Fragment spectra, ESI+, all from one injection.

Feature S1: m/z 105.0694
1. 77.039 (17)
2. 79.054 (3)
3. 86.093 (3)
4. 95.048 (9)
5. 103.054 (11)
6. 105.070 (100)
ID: Best ion formula, uncertain: C8H9+. Retention time: 1.5 min.

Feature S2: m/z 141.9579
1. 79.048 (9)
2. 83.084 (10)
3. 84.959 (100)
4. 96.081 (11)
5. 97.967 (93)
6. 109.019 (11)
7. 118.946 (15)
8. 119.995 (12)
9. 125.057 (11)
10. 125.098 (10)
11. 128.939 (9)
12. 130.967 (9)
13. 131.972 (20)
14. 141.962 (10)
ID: Reads as inorganic or metal-containing ion. (p = 0.80). Retention time: 1.8 min.

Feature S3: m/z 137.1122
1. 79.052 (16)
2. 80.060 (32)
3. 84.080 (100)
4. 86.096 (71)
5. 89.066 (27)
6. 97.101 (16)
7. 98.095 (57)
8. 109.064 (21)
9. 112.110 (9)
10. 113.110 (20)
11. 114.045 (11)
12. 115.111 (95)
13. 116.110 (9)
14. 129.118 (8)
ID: No annotation. Retention time: 2.6 min.

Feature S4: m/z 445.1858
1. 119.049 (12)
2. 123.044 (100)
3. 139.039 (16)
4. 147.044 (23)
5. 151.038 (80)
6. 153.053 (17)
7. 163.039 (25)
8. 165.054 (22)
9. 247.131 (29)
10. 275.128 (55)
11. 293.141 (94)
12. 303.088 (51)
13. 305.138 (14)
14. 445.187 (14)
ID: Fragments with one fitting formula: 139.039 C7H7O3+, 123.044 C7H7O2+. Retention time: 2.7 min.

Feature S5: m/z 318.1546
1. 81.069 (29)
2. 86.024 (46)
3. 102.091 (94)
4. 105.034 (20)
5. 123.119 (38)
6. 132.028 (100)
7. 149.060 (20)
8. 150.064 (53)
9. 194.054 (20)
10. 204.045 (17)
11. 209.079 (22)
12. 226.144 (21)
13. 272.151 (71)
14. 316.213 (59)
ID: Fragments with one fitting formula: 86.024 C3H4NO2+, 81.069 C6H9+. Retention time: 2.7 min.

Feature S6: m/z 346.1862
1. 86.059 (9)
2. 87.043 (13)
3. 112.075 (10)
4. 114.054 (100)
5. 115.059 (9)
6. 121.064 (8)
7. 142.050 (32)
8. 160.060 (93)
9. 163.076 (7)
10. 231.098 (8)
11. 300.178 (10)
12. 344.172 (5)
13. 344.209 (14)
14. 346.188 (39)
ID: Fragments with one fitting formula: 142.050 C6H8NO3+, 114.054 C5H8NO2+, 87.043 C4H7O2+, 86.059 C4H8NO+. Retention time: 2.8 min.

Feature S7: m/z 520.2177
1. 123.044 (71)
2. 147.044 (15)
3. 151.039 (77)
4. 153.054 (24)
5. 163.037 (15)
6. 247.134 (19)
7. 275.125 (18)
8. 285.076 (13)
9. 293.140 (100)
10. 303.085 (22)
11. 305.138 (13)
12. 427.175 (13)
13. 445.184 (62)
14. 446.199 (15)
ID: Best ion formula, uncertain: C26H34NO10+. A better scan would help confirm this. (p = 0.75). Retention time: 2.9 min.
Annotated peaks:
- 123.044: C7H7O2+
- 147.044: C9H7O2+
- 151.039: C8H7O3+
- 153.054: C8H9O3+
- 247.134: C15H19O3+
- 275.125: C16H19O4+
- 285.076: C16H13O5+
- 293.140: C19H19NO2+•
- 303.085: C16H15O6+
- 305.138: C17H21O5+
- 427.175: C24H27O7+ (loss of C2H7NO3)
- 445.184: C24H29O8+ (loss of C2H5NO2)

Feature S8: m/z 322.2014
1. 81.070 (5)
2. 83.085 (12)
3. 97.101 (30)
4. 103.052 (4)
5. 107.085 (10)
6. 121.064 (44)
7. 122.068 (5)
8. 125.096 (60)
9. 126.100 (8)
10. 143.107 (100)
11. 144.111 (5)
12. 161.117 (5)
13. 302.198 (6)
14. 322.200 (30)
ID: Tentative formulas, best first: C18H28NO4+ (score 0.57, explains 68%). Under C18H28NO4+: fragment formulas: 161.117 C8H17O3+, 143.107 C8H15O2+, 125.096 C8H13O+, 121.064 C8H9O+, 107.085 C8H11+, 97.101 C7H13+, 83.085 C6H11+, 81.070 C6H9+. Retention time: 2.9 min.

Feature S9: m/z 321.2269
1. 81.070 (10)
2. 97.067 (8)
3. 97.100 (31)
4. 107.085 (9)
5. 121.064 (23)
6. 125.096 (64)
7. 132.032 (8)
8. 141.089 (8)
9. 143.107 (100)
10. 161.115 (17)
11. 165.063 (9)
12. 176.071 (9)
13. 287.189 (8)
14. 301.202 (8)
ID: Tentative formulas, best first: C16H33O6+ (score 0.67, explains 57%); C17H29N4O2+ (score 0.28, explains 74%). The first would be C16H32O6 as [M+H]+. Under C16H33O6+: fragments: 143.107 C8H15O2+, 125.096 C8H13O+, 121.064 C8H9O+, 107.085 C8H11+, 97.100 C7H13+, 81.070 C6H9+. Retention time: 2.9 min.

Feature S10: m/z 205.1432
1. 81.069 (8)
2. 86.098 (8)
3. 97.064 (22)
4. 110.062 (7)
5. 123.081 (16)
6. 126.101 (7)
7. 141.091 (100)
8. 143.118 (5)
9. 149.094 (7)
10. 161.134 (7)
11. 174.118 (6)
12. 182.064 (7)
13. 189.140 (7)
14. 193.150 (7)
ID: Likely formula C10H20O4 ([M+H]+, ion C10H21O4+). (p = 0.71). Retention time: 2.9 min.
Annotated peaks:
- 81.069: C6H9+
- 97.064: C6H9O+
- 141.091: C8H13O2+ (loss of C2H8O2)
Candidates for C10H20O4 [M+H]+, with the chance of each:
- 1,1,4,4-tetramethoxycyclohexane, COC1(OC)CCC(OC)(OC)CC1: 14%
- 2-ethoxy-3-(hydroxymethyl)-5,6-dimethyloxan-4-ol, CCOC1OC(C)C(C)C(O)C1CO: 4%
- 6,6-dimethoxyoctanoic acid, CCC(CCCCC(=O)O)(OC)OC: 3%
- other: 79%

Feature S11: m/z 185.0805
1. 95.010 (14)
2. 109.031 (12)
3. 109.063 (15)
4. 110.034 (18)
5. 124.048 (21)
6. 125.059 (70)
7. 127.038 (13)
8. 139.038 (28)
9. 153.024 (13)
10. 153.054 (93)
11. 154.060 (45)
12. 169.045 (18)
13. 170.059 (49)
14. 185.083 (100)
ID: Losses from the precursor: CH4O to 153.054, C2H6O to 139.038, C2H4O2 to 125.059. Fragments with one fitting formula: 153.054 C8H9O3+. Retention time: 2.9 min.

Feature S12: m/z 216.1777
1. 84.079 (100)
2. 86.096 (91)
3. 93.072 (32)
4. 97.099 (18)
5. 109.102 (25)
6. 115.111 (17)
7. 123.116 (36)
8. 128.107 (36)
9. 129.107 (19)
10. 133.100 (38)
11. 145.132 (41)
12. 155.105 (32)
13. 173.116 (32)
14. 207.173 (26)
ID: Fragments with one fitting formula: 86.096 C5H12N+. Retention time: 2.9 min.

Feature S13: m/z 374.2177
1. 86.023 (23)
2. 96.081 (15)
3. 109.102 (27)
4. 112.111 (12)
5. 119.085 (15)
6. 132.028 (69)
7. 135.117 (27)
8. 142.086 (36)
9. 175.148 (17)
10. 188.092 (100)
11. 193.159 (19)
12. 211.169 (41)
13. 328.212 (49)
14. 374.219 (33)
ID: Best ion formula, uncertain: C18H32NO7+. (p = 0.83). Retention time: 3.0 min.
Annotated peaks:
- 86.023: C3H4NO2+
- 96.081: C6H10N+
- 109.102: C8H13+
- 112.111: C7H14N+
- 119.085: C9H11+
- 132.028: C4H6NO4+
- 135.117: C10H15+
- 142.086: C7H12NO2+
- 175.148: C13H19+
- 188.092: C8H14NO4+
- 193.159: C13H21O+
- 211.169: C13H23O2+
- 328.212: C17H30NO5+ (loss of CH2O2)
- 374.219: C18H32NO7+ (precursor)

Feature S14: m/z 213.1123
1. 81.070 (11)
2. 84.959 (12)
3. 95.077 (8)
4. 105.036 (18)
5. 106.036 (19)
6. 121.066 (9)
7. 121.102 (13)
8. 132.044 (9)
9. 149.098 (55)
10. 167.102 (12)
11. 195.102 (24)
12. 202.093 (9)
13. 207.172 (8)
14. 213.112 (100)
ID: Losses from the precursor: H2O to 195.102, C5H8O4 to 81.070. Fragments with one fitting formula: 81.070 C6H9+. Retention time: 3.1 min.

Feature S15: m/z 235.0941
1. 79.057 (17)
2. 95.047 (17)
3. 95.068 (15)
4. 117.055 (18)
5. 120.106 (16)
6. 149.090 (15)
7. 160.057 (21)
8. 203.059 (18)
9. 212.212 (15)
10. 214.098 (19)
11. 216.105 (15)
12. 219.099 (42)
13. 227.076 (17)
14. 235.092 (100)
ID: Best ion formula, uncertain: C11H16NaO4+. This ion alone may not settle the call. Retention time: 3.1 min.

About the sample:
Organism or sample type: Homo sapiens
MS platform: maXis
Preparation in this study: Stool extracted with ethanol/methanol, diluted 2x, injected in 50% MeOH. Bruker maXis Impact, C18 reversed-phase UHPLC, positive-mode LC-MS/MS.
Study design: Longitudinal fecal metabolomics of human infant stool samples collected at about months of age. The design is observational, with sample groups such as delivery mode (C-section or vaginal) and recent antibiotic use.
This injection: material: stool; treatment: antibiotic use within <6 months; extract: 90% EtOH; clinical group: born by C-section
Project: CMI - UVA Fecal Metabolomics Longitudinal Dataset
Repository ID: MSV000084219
